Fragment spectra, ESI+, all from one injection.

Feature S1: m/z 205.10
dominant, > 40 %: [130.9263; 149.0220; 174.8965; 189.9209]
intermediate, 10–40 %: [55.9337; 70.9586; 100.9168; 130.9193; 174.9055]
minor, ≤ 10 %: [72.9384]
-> Likely inorganic or metal-containing ion. This scan alone may not settle the call. (p = 0.78). It comes off at 7.4 min.

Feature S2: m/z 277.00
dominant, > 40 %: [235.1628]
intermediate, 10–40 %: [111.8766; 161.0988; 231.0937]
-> Likely inorganic or metal-containing ion. This scan alone may not settle the call. (p = 0.78). It comes off at 7.4 min.

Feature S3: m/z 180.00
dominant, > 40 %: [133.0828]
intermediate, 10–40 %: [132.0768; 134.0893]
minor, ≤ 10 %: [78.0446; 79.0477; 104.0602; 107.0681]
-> Likely inorganic or metal-containing ion. This scan alone may not settle the call. (p = 0.78). It comes off at 7.4 min.

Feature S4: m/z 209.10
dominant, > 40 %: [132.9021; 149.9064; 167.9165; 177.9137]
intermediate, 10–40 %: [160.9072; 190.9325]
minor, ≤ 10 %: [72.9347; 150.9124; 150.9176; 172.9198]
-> Likely inorganic or metal-containing ion. (p = 0.80). It comes off at 7.4 min.

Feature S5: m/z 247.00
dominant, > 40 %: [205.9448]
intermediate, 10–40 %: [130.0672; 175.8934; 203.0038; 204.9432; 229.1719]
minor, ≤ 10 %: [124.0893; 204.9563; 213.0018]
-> Likely inorganic or metal-containing ion. (p = 0.80) The spectrum may be mixed. It comes off at 7.4 min.

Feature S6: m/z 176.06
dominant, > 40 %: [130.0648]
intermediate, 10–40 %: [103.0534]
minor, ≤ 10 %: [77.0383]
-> Likely inorganic or metal-containing ion. This scan alone may not settle the call. (p = 0.78). It comes off at 7.4 min.

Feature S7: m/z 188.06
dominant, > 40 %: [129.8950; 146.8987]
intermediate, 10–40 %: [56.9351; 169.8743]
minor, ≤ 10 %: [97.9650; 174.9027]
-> Likely inorganic or metal-containing ion. (p = 0.80). It comes off at 7.4 min.

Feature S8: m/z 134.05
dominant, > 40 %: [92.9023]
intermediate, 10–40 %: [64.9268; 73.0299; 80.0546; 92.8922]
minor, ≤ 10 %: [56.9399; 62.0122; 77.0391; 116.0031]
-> Likely inorganic or metal-containing ion. This scan alone may not settle the call. (p = 0.78). It comes off at 7.4 min.

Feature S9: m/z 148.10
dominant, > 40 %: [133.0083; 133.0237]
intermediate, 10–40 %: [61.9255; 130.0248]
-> Likely inorganic or metal-containing ion. This scan alone may not settle the call. (p = 0.74). It comes off at 7.4 min.

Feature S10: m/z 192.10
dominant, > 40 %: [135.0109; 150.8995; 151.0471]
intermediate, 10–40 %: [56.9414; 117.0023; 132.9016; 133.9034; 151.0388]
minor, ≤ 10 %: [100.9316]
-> Likely inorganic or metal-containing ion. This scan alone may not settle the call. (p = 0.78). It comes off at 7.4 min.

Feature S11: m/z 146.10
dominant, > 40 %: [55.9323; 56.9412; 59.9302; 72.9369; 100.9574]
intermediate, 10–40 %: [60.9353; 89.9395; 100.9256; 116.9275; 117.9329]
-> Likely inorganic or metal-containing ion. (p = 0.80). It comes off at 7.4 min.

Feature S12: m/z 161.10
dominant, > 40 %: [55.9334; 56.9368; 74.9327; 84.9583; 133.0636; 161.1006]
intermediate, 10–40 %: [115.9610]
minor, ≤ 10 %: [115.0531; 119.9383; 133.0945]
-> Likely inorganic or metal-containing ion. This scan alone may not settle the call. (p = 0.78). It comes off at 7.4 min.

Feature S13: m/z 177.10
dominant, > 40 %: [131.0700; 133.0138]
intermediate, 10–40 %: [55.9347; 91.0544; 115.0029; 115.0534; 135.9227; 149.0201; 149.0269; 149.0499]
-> No confident match or formula. It comes off at 7.4 min.

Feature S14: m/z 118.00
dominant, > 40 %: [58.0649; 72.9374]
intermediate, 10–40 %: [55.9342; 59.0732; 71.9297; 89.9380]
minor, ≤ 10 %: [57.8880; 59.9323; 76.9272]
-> Likely inorganic or metal-containing ion. (p = 0.80). It comes off at 7.4 min.

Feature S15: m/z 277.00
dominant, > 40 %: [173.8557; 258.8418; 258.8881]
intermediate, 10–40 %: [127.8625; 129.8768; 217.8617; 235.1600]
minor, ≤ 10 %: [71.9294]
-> Likely inorganic or metal-containing ion. This scan alone may not settle the call. (p = 0.78). It comes off at 7.4 min.

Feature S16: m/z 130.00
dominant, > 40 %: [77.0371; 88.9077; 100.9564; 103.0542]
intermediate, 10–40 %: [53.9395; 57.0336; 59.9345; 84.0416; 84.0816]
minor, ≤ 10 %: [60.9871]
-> Likely inorganic or metal-containing ion. This scan alone may not settle the call. (p = 0.78). It comes off at 7.4 min.

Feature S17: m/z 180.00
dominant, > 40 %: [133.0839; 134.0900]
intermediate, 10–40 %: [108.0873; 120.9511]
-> Likely inorganic or metal-containing ion. This scan alone may not settle the call. (p = 0.78). It comes off at 7.4 min.

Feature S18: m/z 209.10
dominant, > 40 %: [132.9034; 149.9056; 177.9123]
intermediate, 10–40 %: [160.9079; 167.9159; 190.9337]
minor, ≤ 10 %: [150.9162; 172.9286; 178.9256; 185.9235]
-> Likely inorganic or metal-containing ion. (p = 0.80). It comes off at 7.4 min.

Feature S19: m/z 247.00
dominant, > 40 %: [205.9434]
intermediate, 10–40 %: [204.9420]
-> Likely inorganic or metal-containing ion. (p = 0.80). It comes off at 7.4 min.

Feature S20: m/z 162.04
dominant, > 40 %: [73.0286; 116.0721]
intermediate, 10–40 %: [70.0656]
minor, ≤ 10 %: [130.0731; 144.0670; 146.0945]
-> Unassigned. It comes off at 7.4 min.

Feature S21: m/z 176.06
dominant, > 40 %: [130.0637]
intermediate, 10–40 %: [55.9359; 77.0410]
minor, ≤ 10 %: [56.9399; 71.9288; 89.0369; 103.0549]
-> Likely inorganic or metal-containing ion. This scan alone may not settle the call. (p = 0.78). It comes off at 7.4 min.

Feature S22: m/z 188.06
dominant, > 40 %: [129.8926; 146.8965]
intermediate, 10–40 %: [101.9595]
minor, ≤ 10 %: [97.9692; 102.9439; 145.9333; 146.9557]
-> Likely inorganic or metal-containing ion. (p = 0.80). It comes off at 7.4 min.

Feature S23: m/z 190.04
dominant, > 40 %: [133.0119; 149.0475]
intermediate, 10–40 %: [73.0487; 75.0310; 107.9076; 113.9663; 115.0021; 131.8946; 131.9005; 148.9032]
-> Likely inorganic or metal-containing ion. This scan alone may not settle the call. (p = 0.78). It comes off at 7.4 min.

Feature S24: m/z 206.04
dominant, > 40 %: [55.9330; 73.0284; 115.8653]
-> Likely inorganic or metal-containing ion. This scan alone may not settle the call. (p = 0.78). It comes off at 7.4 min.

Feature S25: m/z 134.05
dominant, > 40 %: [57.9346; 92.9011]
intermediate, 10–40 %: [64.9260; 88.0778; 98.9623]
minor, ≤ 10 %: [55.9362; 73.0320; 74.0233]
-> Likely inorganic or metal-containing ion. (p = 0.80). It comes off at 7.4 min.

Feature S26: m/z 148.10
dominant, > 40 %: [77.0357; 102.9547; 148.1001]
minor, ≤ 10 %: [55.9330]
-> Likely inorganic or metal-containing ion. This scan alone may not settle the call. (p = 0.78). It comes off at 7.4 min.

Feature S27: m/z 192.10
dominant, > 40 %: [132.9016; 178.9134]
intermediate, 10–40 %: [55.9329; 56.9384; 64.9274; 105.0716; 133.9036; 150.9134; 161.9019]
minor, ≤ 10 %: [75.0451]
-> Likely inorganic or metal-containing ion. (p = 0.80). It comes off at 7.4 min.

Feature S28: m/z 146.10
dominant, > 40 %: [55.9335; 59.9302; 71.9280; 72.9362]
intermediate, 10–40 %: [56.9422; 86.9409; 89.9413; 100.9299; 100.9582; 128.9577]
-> Likely inorganic or metal-containing ion. (p = 0.80). It comes off at 7.4 min.

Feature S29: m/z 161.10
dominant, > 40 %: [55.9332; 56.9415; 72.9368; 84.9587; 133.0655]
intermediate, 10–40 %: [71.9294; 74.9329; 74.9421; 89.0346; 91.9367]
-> Likely inorganic or metal-containing ion. This scan alone may not settle the call. (p = 0.78). It comes off at 7.4 min.

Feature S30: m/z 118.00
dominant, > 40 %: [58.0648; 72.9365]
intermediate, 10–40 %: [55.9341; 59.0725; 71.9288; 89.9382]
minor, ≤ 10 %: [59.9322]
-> Likely inorganic or metal-containing ion. (p = 0.80). It comes off at 7.5 min.

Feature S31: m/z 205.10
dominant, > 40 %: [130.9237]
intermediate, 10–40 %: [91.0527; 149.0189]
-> Likely inorganic or metal-containing ion. This scan alone may not settle the call. (p = 0.78) The spectrum may be mixed. It comes off at 7.5 min.

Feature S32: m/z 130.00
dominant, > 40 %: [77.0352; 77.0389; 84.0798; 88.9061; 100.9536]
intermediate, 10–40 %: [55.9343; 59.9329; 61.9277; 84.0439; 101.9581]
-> Likely inorganic or metal-containing ion. This scan alone may not settle the call. (p = 0.78). It comes off at 7.5 min.

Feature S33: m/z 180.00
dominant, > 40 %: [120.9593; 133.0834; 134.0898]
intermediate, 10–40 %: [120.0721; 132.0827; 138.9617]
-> Likely inorganic or metal-containing ion. This scan alone may not settle the call. (p = 0.78). It comes off at 7.5 min.

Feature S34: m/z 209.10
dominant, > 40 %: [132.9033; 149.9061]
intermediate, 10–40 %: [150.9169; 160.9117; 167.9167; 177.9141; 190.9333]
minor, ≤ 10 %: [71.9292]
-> Likely inorganic or metal-containing ion. (p = 0.80). It comes off at 7.5 min.

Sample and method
Mass spectrometer: ABI Sciex 5600 TripleTOF
Study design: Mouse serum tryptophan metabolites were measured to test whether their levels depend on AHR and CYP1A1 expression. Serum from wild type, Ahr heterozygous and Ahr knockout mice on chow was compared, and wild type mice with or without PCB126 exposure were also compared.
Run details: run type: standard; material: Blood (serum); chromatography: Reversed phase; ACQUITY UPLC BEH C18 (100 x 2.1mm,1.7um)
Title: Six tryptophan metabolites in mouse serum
